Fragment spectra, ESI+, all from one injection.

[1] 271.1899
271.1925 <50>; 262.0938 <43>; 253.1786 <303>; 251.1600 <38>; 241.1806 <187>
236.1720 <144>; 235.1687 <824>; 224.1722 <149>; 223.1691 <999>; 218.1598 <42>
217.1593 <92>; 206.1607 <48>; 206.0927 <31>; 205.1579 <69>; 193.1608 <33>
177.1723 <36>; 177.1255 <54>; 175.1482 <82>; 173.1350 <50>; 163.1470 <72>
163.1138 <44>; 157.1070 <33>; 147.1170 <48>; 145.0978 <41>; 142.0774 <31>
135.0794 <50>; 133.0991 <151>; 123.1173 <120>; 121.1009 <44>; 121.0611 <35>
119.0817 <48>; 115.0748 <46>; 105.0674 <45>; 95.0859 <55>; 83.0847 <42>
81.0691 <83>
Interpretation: Ion C15H27O4+, likely [M+H]+ of C15H26O4; structure open. Confidence 0.80. Eluted at 2.5 min.
Assigned peaks: m/z 271.1925 C15H27O4+ (precursor); m/z 253.1786 C15H25O3+ (H2O lost); m/z 235.1687 C15H23O2+ (2 H2O lost); m/z 223.1691 C14H23O2+ (CH4O2 lost); m/z 217.1593 C15H21O+ (3 H2O lost); m/z 205.1579 C14H21O+ (CH6O3 lost); m/z 175.1482 C13H19+ (C2H8O4 lost); m/z 163.1470 C12H19+; m/z 147.1170 C11H15+; m/z 135.0794 C9H11O+; m/z 123.1173 C9H15+; m/z 121.1009 C9H13+; m/z 115.0748 C6H11O2+; m/z 95.0859 C7H11+; m/z 83.0847 C6H11+; m/z 81.0691 C6H9+

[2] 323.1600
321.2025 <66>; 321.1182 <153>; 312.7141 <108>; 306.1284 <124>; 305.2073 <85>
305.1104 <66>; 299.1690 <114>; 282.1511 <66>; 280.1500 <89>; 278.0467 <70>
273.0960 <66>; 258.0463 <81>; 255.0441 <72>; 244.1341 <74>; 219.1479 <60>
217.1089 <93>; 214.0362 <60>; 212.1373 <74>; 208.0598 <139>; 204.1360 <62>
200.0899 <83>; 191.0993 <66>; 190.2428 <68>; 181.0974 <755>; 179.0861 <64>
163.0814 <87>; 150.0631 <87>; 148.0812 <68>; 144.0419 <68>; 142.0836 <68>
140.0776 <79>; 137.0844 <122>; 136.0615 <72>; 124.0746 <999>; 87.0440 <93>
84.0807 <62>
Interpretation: Ion C16H23N2O5+, likely [M+H]+ of C16H22N2O5; structure open. Confidence 0.77. Eluted at 2.5 min.
Assigned peaks: m/z 219.1479 C13H19N2O+; m/z 208.0598 C10H10NO4+; m/z 181.0974 C9H13N2O2+; m/z 179.0861 C14H11+; m/z 124.0746 C7H10NO+; m/z 87.0440 C4H7O2+; m/z 84.0807 C5H10N+

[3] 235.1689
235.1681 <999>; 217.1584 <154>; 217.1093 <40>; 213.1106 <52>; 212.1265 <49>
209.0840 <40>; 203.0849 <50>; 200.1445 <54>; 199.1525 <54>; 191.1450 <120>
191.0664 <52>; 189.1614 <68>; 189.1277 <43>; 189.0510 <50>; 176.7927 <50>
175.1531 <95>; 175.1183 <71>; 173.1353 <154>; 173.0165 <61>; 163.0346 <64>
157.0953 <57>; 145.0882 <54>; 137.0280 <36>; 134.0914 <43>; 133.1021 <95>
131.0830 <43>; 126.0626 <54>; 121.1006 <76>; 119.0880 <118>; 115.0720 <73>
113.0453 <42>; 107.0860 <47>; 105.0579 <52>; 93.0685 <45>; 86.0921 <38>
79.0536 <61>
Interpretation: Composition C15H23O2+; not identified further. Eluted at 2.5 min.

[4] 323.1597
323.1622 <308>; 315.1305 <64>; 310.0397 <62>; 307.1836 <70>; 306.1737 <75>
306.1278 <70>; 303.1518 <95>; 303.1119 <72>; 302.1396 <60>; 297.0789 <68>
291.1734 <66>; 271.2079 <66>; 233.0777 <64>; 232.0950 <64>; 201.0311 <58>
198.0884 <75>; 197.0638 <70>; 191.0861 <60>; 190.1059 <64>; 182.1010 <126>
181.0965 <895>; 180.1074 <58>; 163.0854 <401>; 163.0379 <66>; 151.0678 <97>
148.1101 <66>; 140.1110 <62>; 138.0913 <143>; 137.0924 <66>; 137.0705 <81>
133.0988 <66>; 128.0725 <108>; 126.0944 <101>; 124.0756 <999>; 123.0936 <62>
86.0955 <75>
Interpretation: Ion C16H23N2O5+, likely [M+H]+ of C16H22N2O5; structure open. Confidence 0.80. Eluted at 2.5 min.
Assigned peaks: m/z 323.1622 C16H23N2O5+ (precursor); m/z 191.0861 C15H11+; m/z 181.0965 C9H13N2O2+; m/z 163.0854 C9H11N2O+; m/z 163.0379 C9H7O3+; m/z 138.0913 C8H12NO+; m/z 137.0924 C4H13N2O3+; m/z 137.0705 C7H9N2O+; m/z 124.0756 C7H10NO+; m/z 86.0955 C5H12N+

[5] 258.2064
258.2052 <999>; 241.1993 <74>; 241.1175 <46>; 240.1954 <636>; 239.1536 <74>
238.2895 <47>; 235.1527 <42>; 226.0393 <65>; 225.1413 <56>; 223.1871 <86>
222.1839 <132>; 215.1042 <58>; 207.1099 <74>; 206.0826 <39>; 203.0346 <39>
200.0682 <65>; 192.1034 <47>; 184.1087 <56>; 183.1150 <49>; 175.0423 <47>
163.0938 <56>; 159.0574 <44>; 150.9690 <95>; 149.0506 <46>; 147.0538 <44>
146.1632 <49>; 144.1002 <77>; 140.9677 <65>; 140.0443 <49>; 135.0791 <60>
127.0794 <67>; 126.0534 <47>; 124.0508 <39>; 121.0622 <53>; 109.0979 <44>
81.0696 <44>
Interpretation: Composition C14H28NO3+; not identified further. Eluted at 2.5 min.

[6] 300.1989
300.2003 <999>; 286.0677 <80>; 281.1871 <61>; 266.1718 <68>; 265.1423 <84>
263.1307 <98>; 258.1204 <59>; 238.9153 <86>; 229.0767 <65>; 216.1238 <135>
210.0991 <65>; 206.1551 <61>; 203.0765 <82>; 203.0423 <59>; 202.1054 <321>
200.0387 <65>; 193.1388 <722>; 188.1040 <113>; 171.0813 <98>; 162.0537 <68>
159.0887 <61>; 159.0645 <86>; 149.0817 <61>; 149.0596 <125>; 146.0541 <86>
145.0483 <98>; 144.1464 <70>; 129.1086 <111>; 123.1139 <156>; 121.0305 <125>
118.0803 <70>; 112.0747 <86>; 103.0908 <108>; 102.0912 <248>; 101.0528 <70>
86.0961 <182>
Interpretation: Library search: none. Formula: undetermined. Fragments with one fitting formula: 102.0912 C5H12NO+, 86.0961 C5H12N+. Possible markers: 86.0961 (leucine or isoleucine immonium). Eluted at 2.5 min.

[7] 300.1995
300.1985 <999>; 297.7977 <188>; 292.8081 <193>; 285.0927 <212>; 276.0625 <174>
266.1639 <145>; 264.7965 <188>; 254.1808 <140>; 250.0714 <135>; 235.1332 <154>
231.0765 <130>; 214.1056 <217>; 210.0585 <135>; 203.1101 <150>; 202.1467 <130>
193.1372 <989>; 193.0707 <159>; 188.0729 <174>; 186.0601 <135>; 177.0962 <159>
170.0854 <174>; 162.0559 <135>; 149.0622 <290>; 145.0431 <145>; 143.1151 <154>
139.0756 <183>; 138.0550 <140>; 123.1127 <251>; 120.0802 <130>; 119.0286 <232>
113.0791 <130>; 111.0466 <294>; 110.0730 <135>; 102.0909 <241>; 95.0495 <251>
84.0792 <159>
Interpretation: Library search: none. Formula: undetermined. Fragments with one fitting formula: 139.0756 C8H11O2+, 102.0909 C5H12NO+, 95.0495 C6H7O+. Eluted at 2.5 min.

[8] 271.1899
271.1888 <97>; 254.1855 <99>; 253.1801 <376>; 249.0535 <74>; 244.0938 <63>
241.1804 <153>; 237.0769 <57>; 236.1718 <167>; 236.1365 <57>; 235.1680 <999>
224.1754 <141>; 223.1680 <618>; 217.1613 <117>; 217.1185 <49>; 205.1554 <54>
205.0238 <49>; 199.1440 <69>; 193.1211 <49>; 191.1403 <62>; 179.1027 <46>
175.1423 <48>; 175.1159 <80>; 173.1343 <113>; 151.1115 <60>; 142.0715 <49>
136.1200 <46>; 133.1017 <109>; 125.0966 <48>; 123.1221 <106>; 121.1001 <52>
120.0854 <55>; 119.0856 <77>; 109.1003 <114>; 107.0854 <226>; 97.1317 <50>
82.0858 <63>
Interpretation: Ion C15H27O4+, likely [M+H]+ of C15H26O4; structure open. Confidence 0.79. Eluted at 2.6 min.
Assigned peaks: m/z 271.1888 C15H27O4+ (precursor); m/z 253.1801 C15H25O3+ (H2O lost); m/z 241.1804 C14H25O3+ (CH2O lost); m/z 235.1680 C15H23O2+ (2 H2O lost); m/z 223.1680 C14H23O2+ (CH4O2 lost); m/z 193.1211 C12H17O2+ (C3H10O2 lost); m/z 151.1115 C10H15O+; m/z 133.1017 C10H13+; m/z 125.0966 C8H13O+; m/z 121.1001 C9H13+; m/z 119.0856 C9H11+; m/z 109.1003 C8H13+; m/z 107.0854 C8H11+

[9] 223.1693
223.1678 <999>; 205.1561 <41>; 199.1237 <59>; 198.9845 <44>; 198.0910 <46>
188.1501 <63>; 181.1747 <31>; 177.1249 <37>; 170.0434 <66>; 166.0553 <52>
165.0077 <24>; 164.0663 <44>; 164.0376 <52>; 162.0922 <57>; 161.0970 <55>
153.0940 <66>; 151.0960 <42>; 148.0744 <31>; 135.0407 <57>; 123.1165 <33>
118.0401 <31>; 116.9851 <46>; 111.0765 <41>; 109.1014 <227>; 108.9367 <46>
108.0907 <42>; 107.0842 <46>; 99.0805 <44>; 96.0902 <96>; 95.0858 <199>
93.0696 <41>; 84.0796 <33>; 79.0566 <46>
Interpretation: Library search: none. Formula: undetermined. Fragments with one fitting formula: 123.1165 C9H15+, 109.1014 C8H13+, 99.0805 C6H11O+, 95.0858 C7H11+, 93.0696 C7H9+. Eluted at 2.5 min.

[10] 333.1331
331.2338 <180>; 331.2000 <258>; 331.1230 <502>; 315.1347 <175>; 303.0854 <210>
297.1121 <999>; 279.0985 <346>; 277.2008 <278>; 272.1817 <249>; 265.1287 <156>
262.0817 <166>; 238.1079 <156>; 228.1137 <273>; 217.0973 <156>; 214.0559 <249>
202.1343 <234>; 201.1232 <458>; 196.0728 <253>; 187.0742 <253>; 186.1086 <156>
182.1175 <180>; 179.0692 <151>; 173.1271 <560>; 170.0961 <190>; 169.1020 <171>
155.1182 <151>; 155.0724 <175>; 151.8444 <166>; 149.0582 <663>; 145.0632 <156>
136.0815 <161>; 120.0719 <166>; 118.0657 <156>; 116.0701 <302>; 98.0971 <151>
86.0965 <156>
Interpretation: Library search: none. Formula: undetermined. Mass differences fit 2 H2O to 297.1121, C6H10O4 to 187.0742. Fragments with one fitting formula: 170.0961 C12H12N+, 155.1182 C8H15N2O+, 116.0701 C5H10NO2+, 86.0965 C5H12N+. Possible markers: 86.0965 (leucine or isoleucine immonium). Eluted at 2.6 min.

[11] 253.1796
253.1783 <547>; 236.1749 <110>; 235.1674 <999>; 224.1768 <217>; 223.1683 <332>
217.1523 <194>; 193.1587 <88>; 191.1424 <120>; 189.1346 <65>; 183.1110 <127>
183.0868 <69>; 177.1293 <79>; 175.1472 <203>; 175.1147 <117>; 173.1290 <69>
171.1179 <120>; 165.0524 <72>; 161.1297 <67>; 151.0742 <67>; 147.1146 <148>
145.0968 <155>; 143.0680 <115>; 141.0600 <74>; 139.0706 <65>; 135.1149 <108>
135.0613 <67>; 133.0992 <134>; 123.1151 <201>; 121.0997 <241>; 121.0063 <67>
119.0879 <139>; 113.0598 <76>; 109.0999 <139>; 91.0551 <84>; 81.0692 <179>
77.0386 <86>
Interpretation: Composition C15H25O3+; not identified further. Eluted at 2.5 min.

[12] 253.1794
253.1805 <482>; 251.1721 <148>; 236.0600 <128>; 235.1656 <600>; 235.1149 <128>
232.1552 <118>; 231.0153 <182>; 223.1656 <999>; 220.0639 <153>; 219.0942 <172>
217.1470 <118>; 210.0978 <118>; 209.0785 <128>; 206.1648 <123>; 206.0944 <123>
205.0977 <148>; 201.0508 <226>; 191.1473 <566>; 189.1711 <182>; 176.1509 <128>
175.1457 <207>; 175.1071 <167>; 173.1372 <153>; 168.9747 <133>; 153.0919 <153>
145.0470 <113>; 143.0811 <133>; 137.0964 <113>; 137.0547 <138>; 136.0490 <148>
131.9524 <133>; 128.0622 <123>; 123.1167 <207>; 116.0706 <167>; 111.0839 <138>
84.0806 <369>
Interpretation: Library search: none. Formula: undetermined. Fragments with one fitting formula: 137.0964 C9H13O+, 123.1167 C9H15+. Eluted at 2.6 min.

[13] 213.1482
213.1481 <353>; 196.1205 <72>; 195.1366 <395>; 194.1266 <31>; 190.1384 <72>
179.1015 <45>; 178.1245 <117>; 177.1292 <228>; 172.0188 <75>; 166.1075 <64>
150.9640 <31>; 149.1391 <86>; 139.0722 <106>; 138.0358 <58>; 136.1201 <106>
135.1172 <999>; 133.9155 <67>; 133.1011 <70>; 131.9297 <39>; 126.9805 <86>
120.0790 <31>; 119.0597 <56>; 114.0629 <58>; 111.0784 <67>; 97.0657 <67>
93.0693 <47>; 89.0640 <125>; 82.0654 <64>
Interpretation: Composition C12H21O3+; not identified further. This scan alone may not settle the call. Eluted at 2.6 min.

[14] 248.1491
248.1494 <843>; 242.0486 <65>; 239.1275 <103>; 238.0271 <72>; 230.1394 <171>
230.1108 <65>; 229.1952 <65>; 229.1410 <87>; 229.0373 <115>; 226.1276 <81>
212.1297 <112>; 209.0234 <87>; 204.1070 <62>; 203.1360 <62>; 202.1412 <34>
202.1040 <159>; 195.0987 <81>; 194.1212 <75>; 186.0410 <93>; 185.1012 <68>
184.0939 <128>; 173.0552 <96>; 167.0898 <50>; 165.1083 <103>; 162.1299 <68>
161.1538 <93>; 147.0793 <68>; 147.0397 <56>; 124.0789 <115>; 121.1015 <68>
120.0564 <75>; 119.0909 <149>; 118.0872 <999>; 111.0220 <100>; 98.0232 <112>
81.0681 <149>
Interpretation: Ion C11H22NO5+, likely [M+H]+ of C11H21NO5; structure open. Eluted at 2.6 min.

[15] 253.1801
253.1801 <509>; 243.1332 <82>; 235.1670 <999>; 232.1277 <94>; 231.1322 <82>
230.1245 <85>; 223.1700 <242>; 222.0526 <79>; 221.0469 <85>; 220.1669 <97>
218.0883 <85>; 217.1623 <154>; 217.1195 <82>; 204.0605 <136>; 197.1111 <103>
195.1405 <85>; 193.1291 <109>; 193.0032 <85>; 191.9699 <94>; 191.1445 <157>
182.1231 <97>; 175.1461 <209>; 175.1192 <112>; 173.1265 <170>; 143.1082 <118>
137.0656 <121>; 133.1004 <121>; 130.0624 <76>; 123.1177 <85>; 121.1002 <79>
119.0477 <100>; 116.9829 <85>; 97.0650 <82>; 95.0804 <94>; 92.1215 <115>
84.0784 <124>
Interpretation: Composition C15H25O3+; not identified further. This scan alone may not settle the call. Eluted at 2.5 min.

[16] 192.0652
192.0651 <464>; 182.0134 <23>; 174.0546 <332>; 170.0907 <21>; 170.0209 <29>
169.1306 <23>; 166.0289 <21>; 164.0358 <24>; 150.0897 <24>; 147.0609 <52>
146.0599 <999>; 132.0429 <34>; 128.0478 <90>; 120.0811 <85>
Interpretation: Ion C10H10NO3+, likely [M+H]+ of C10H9NO3; structure open. This scan alone may not settle the call. Confidence 0.93. Eluted at 2.5 min.
Assigned peaks: m/z 192.0651 C10H10NO3+ (precursor); m/z 174.0546 C10H8NO2+ (H2O lost); m/z 146.0599 C9H8NO+ (CH2O2 lost); m/z 120.0811 C8H10N+ (C2O3 lost)
Ranked candidates for C10H9NO3 [M+H]+: (2-oxo-2,3-dihydro-1H-indol-3-yl)acetic acid, O=C(O)CC1C(O)=Nc2ccccc21, p=0.20; 3-oxo-2,4-dihydro-1H-quinoline-2-carboxylic acid, O=C(O)C1Nc2ccccc2CC1=O, p=0.06; 2-oxo-1,2,3,4-tetrahydroquinoline-4-carboxylic acid, O=C(O)C1CC(O)=Nc2ccccc21, p=0.03; 5-hydroxyindole-3-acetic acid, O=C(O)Cc1c[nH]c2ccc(O)cc12, p=0.03; not listed, p=0.68

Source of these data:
Organism: Mus musculus
Instrument: Bruker impact HD (Q-TOF)
Time: embryonic day 15.5
Data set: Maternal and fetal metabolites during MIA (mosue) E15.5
